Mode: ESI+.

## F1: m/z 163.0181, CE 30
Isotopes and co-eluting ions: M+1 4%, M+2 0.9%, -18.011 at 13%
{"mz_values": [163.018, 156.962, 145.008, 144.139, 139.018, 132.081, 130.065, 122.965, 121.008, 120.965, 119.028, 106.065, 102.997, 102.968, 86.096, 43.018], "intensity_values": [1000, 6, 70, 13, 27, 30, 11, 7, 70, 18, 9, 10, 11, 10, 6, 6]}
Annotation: Precursor loses H2O to 145.008, C2H2O to 121.008, CO2 to 119.028, C2H4O2 to 102.997. Small ions: 43.018 C2H3O+. Formula: undetermined. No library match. Eluted at 0.1 min.

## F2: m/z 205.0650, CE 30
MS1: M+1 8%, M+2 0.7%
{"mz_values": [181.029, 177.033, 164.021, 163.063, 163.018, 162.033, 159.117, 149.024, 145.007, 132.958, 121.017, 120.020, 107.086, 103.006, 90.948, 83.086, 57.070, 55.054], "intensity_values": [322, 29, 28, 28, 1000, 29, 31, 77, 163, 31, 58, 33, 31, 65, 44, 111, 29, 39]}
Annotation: Reads as metal adduct ion. Confidence 0.70. Eluted at 0.1 min.

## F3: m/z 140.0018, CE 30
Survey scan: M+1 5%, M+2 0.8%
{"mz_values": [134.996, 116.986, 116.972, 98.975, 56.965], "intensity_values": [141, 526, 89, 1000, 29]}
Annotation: Reads as inorganic or metal-containing ion. Confidence 0.80. Eluted at 0.1 min.

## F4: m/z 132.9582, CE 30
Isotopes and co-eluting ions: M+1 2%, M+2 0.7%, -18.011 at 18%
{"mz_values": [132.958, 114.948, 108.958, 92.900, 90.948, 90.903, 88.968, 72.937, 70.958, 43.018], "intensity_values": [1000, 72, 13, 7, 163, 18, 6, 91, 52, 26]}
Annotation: Reads as inorganic or metal-containing ion. Confidence 0.80. Eluted at 0.1 min.

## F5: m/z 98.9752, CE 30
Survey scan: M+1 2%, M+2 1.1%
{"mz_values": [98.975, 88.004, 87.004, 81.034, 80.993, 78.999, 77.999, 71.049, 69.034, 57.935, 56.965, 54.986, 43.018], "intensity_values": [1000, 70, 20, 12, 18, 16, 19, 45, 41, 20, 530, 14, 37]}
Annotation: Precursor loses C2H2O to 56.965. Formula: undetermined. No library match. Eluted at 0.1 min.

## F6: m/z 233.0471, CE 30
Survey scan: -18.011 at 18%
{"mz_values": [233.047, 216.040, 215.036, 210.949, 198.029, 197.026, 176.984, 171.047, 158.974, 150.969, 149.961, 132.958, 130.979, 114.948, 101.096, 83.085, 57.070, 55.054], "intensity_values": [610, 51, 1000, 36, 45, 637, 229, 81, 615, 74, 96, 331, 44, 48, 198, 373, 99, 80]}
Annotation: Precursor loses H2O to 215.036, 2 H2O to 197.026, C4H8 to 176.984. Small ions: 83.085 C6H11+, 57.070 C4H9+, 55.054 C4H7+. Formula: undetermined. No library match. Eluted at 0.1 min.

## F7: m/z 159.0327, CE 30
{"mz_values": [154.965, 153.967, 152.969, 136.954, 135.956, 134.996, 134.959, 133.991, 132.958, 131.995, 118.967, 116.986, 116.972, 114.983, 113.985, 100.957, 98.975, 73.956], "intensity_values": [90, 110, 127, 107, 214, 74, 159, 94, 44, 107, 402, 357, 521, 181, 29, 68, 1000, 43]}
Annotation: Reads as inorganic or metal-containing ion. Confidence 0.80. The spectrum may be mixed. Eluted at 0.1 min.

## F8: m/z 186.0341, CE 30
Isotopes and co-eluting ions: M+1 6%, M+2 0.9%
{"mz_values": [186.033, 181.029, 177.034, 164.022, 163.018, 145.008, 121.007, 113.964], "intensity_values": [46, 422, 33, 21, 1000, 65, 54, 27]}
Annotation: Reads as metal adduct ion. Confidence 0.63. Eluted at 0.1 min.

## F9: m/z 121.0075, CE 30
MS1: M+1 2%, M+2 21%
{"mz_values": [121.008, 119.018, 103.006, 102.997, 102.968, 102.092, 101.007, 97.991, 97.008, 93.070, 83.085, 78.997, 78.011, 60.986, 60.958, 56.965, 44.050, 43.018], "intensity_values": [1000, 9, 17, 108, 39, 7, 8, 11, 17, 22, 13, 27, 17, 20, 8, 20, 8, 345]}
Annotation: Precursor loses H2O to 102.997. Small ions: 43.018 C2H3O+. Formula: undetermined. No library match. Eluted at 0.1 min.

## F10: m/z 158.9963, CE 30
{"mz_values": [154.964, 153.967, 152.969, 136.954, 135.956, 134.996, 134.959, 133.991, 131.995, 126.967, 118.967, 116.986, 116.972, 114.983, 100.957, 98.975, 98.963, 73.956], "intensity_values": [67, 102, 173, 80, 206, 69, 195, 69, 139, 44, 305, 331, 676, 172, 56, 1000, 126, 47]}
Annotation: Reads as inorganic or metal-containing ion. Confidence 0.80. The spectrum may be mixed. Eluted at 0.1 min.

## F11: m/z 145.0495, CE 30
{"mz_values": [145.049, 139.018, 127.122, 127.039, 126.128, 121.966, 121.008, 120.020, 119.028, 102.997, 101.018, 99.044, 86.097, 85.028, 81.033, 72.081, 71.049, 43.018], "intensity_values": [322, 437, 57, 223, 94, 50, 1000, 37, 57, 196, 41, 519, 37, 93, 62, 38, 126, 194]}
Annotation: Ion formula C6H9O4+; adduct and structure open. The spectrum may be mixed. Eluted at 0.1 min.

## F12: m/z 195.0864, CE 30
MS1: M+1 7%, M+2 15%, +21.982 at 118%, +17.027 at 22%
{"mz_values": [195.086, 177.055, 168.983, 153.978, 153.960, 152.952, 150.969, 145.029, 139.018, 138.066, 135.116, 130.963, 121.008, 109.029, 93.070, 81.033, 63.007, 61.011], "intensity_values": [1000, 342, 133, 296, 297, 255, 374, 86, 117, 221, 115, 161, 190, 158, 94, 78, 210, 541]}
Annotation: Best ion formula, uncertain: C7H15O6+. A better scan would help confirm this. Much of the strong signal is not assigned to this ion. Eluted at 0.1 min.

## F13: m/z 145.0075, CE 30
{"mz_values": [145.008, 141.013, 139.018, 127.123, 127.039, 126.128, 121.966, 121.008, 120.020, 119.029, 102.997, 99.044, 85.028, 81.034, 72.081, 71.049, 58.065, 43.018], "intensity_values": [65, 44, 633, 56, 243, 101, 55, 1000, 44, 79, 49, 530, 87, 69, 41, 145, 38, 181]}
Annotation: Reads as metal adduct ion. Confidence 0.66. The spectrum may be mixed. Eluted at 0.1 min.

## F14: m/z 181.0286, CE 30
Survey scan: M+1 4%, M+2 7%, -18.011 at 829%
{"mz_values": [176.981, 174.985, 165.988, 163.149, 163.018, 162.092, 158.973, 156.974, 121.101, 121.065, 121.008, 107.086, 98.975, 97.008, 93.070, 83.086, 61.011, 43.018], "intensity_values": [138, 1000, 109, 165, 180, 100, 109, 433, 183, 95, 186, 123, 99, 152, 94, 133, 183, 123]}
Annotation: Precursor loses H2O to 163.018, C2H4O2 to 121.008. Small ions: 43.018 C2H3O+. Formula: undetermined. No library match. Eluted at 0.1 min.

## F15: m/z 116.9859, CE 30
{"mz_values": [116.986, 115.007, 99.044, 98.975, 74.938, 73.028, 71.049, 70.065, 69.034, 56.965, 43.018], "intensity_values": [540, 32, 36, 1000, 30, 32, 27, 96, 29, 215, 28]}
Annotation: Probably not a sample metabolite as such: calcium adduct ion, CaC3H4NNa+. Confidence 0.61. The spectrum may be mixed. Eluted at 0.1 min.

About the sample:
Source: Medicago sativa (alfalfa silage)
Mass spectrometer: Thermo Orbitrap Exploris 120
Treatment: no inoculation (water spray control)
Method: positive mode
Material: alfalfa silage
Sample metadata: chromatography: Reversed phase; Phenomenex Kinetex HILIC (50 x 2.1 mm, 2.6 μm); sample source: CK Silage; factor: No inoculation
Project: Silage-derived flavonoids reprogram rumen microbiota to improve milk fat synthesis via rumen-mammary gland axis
